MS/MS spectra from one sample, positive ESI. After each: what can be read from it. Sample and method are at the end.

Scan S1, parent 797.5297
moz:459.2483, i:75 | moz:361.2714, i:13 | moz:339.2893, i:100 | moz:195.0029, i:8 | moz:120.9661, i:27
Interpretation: Ion formula probably C42H79NaO10P+. Retention time: 2851 s.
Peaks:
- 459.2483: C21H41NaO7P+
- 361.2714: C21H38NaO3+
- 339.2893: C21H39O3+
- 195.0029: C3H9NaO6P+

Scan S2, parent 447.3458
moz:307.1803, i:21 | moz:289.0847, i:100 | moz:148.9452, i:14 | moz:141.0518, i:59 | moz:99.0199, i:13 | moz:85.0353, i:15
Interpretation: Ion formula probably C28H47O4+. A better scan would help confirm this. Some main peaks are unassigned, so the spectrum may be mixed. Retention time: 2895 s.

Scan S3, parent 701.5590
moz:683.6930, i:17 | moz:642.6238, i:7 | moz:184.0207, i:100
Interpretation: Ion formula probably C39H78N2O6P+. A better scan would help confirm this. Some main peaks are unassigned, so the spectrum may be mixed. Retention time: 2893 s.

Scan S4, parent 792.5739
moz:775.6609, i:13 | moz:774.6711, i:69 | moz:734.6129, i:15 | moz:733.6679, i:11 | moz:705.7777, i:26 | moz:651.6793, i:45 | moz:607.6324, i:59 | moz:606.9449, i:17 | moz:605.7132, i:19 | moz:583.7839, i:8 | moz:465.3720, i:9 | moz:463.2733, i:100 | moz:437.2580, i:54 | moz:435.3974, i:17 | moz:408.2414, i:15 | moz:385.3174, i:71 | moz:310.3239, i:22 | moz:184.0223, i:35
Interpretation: Ion formula probably C42H83NO10P+. Retention time: 2851 s.

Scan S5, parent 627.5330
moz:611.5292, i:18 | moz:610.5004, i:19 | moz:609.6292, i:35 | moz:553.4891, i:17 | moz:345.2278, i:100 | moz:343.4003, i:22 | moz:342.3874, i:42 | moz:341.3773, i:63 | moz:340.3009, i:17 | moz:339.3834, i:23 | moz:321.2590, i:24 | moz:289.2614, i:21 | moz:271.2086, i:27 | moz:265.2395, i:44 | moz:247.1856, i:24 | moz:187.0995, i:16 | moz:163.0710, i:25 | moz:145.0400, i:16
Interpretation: Composition C41H71O4+; not identified further. A better scan would help confirm this. Retention time: 2864 s.

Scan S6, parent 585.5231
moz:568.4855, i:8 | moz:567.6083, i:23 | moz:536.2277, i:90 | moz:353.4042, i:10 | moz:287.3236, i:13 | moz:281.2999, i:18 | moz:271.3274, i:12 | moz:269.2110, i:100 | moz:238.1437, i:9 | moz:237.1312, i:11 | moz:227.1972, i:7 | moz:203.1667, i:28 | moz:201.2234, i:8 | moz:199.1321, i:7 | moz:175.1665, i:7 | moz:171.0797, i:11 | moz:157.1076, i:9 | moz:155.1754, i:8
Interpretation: Ion formula probably C39H69O3+. A better scan would help confirm this. Some main peaks are unassigned, so the spectrum may be mixed. Retention time: 2868 s.

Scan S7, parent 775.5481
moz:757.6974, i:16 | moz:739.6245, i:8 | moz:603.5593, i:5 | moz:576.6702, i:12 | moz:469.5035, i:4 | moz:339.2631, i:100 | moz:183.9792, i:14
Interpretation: Ion formula probably C42H80O10P+. A better scan would help confirm this. Retention time: 2855 s.

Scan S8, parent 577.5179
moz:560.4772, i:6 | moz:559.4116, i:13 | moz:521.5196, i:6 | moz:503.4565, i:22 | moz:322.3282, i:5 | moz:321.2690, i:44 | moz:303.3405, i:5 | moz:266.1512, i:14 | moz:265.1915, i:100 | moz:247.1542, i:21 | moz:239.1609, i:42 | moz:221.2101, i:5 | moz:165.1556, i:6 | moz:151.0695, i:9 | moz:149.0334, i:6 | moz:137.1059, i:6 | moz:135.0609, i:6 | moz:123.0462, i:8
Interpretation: Composition C37H69O4+; not identified further. A better scan would help confirm this. Retention time: 2897 s.

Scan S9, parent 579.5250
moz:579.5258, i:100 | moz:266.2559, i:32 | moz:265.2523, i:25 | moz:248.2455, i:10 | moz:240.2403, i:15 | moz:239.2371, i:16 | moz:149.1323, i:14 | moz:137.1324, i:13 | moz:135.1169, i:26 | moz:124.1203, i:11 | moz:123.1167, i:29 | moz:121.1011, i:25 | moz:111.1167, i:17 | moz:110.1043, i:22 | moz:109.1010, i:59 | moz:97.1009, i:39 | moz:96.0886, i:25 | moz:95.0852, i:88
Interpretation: Low-mass fragments fit 149.1323 C11H17+, 137.1324 C10H17+, 135.1169 C10H15+, 123.1167 C9H15+, 121.1011 C9H13+, 111.1167 C8H15+, 109.1010 C8H13+, 97.1009 C7H13+, 95.0852 C7H11+. Tentative formulas, best first: C39H67N2O+, score 0.09. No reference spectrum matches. Retention time: 2913 s.

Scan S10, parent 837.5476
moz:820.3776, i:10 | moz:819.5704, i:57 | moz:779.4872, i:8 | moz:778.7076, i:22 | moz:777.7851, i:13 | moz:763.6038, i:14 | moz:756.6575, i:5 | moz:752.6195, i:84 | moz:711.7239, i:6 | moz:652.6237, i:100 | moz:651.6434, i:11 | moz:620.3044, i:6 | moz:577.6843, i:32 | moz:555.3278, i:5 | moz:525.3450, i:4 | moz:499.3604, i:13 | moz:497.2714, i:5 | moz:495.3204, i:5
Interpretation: Ion formula probably C43H82O13P+. This ion alone may not settle the call. Some main peaks are unassigned, so the spectrum may be mixed. Retention time: 2908 s.

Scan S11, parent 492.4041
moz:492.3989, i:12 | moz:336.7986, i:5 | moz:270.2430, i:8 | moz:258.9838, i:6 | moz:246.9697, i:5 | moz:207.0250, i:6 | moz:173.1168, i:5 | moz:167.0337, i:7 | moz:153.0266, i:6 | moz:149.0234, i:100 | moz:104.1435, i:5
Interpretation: Ion formula probably C30H54NO4+. Estimated probability 0.82. Retention time: 2866 s.
Ranked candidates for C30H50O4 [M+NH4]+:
- Diundecyl phthalate, CCCCCCCCCCCOC(=O)c1ccccc1C(=O)OCCCCCCCCCCC, p=0.17
- bis(9-methyldecyl) benzene-1,2-dicarboxylate, CC(C)CCCCCCCCOC(=O)c1ccccc1C(=O)OCCCCCCCCC(C)C, p=0.04
- bis(2-methyldecyl) benzene-1,2-dicarboxylate, CCCCCCCCC(C)COC(=O)c1ccccc1C(=O)OCC(C)CCCCCCCC, p=0.03
- none of these, p=0.76
Peaks:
- 492.3989: precursor
- 270.2430: C16H32NO2+
- 173.1168: C9H17O3+
- 167.0337: C8H7O4+
- 149.0234: C8H5O3+

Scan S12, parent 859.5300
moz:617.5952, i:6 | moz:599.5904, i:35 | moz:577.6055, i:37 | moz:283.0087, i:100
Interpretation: Ion formula probably C43H81NaO13P+. A better scan would help confirm this. Estimated probability 0.70. Retention time: 2905 s.
Peaks:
- 283.0087: C11H7O9+

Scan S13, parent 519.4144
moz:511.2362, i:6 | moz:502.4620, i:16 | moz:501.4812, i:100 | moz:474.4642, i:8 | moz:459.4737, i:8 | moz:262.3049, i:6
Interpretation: Ion formula probably C31H55N2O4+. A better scan would help confirm this. Retention time: 2919 s.

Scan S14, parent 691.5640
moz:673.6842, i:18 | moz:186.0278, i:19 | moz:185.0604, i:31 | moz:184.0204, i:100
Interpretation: Likely inorganic or metal-containing ion. A better scan would help confirm this. Estimated probability 0.74. Retention time: 2900 s.

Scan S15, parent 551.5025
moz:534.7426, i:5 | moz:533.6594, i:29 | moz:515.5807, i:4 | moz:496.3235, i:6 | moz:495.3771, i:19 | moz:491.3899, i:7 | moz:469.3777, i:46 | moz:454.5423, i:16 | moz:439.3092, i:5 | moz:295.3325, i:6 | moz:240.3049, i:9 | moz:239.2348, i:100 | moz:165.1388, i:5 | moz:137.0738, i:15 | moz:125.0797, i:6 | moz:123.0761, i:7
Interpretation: Composition C35H67O4+; not identified further. A better scan would help confirm this. Retention time: 2877 s.

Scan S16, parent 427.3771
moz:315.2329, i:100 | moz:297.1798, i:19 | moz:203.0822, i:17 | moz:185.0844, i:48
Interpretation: Composition C26H51O4+; not identified further. A better scan would help confirm this. Some main peaks are unassigned, so the spectrum may be mixed. Retention time: 2869 s.

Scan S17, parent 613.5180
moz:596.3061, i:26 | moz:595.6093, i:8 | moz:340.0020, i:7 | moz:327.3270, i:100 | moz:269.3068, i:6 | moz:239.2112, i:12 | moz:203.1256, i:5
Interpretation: Ion formula probably C40H69O4+. Estimated probability 0.74. Retention time: 2860 s.
Peaks:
- 327.3270: C21H43O2+

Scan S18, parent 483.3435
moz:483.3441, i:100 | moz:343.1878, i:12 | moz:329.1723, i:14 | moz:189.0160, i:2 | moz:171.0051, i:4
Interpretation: [M+Na]+ of C29H48O4; a weak lead is 2-O-(8-methylnonyl) 1-O-undecyl benzene-1,2-dicarboxylate, CCCCCCCCCCCOC(=O)c1ccccc1C(=O)OCCCCCCCC(C)C or something close to it. Estimated probability 0.52. Retention time: 2861 s.
Ranked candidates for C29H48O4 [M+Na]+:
- 1-O-decyl 2-O-undecyl benzene-1,2-dicarboxylate, CCCCCCCCCCCOC(=O)c1ccccc1C(=O)OCCCCCCCCCC, p=0.27
- 1-O-decyl 2-O-(9-methyldecyl) benzene-1,2-dicarboxylate, CCCCCCCCCCOC(=O)c1ccccc1C(=O)OCCCCCCCCC(C)C, p=0.10
- CC(C)CCCCCCCCOC(=O)c1ccccc1C(=O)OCCCCCCCC(C)C, p=0.07
- 2-O-(8-methylnonyl) 1-O-undecyl benzene-1,2-dicarboxylate, CCCCCCCCCCCOC(=O)c1ccccc1C(=O)OCCCCCCCC(C)C, p=0.05
- none of these, p=0.51
Peaks:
- 483.3441: precursor
- 343.1878: C19H28NaO4+
- 329.1723: C18H26NaO4+
- 189.0160: C8H6NaO4+

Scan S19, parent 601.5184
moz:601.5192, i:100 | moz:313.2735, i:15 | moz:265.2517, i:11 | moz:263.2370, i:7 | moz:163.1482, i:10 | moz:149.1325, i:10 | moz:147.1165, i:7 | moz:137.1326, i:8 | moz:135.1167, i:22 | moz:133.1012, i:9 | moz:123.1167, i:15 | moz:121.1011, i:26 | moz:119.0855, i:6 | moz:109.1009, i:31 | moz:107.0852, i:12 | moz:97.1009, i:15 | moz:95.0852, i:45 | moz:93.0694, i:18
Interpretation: Ion C39H69O4+, likely [M+H-H2O]+ of C39H70O5; structure open. Estimated probability 0.82. Retention time: 2857 s.
Peaks:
- 601.5192: precursor
- 313.2735: C19H37O3+
- 265.2517: C18H33O+
- 263.2370: C18H31O+
- 163.1482: C12H19+
- 149.1325: C11H17+
- 147.1165: C11H15+
- 137.1326: C10H17+
- 135.1167: C10H15+
- 133.1012: C10H13+
- 123.1167: C9H15+
- 121.1011: C9H13+
- 119.0855: C9H11+
- 109.1009: C8H13+
- 107.0852: C8H11+
- 97.1009: C7H13+
- 95.0852: C7H11+
- 93.0694: C7H9+

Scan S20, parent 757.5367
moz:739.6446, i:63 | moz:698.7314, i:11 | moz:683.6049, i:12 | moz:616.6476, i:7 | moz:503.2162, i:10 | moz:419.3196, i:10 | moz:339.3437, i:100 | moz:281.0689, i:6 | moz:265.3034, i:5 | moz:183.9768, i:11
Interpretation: Ion formula probably C42H78O9P+. A better scan would help confirm this. Some main peaks are unassigned, so the spectrum may be mixed. Retention time: 2884 s.

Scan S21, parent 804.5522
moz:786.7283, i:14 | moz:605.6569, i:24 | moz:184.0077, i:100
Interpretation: Ion formula probably C46H79NO8P+. A better scan would help confirm this. Estimated probability 0.70. Retention time: 2891 s.

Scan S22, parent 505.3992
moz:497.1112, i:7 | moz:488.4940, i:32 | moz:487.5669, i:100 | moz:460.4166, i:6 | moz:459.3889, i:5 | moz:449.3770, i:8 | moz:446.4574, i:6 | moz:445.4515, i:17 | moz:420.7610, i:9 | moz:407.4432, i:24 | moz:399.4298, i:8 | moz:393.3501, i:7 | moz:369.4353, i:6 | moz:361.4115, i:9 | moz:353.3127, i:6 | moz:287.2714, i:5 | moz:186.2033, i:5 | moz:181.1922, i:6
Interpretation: Ion formula probably C30H53N2O4+. A better scan would help confirm this. Some main peaks are unassigned, so the spectrum may be mixed. Retention time: 2865 s.

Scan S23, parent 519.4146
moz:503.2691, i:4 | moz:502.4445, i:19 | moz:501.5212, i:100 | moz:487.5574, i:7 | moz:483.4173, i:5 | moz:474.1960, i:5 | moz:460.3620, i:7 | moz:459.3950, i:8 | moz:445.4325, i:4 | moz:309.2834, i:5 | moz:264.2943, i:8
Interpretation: Ion formula probably C31H55N2O4+. A better scan would help confirm this. Some main peaks are unassigned, so the spectrum may be mixed. Retention time: 2857 s.

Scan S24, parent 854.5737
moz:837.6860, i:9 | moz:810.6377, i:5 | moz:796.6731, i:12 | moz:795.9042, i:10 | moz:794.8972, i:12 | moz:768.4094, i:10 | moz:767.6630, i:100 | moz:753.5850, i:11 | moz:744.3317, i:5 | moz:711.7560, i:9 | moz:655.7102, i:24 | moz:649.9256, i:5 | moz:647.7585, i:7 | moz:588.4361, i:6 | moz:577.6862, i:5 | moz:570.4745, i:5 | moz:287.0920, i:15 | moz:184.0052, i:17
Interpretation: Ion formula probably C43H85NO13P+. A better scan would help confirm this. Some main peaks are unassigned, so the spectrum may be mixed. Retention time: 2904 s.

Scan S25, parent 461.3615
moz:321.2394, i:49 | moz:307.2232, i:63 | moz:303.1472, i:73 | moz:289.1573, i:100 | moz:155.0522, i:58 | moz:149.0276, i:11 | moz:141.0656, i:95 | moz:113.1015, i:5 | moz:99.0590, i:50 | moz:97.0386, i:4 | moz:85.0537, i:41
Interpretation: Composition C29H49O4+; not identified further. A better scan would help confirm this. Some main peaks are unassigned, so the spectrum may be mixed. Retention time: 2896 s.

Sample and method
Sample origin: Homo sapiens
Acquired on: LTQ Orbitrap Velos
Study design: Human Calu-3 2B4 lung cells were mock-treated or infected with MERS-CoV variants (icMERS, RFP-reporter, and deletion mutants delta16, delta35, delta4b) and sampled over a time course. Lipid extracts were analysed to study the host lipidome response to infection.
This injection: time: 12 hours; treatment: MERS-CoV delta4b mutant infection; material: Calu-3 2B4 cells; method: lipidomics, positive mode
Title: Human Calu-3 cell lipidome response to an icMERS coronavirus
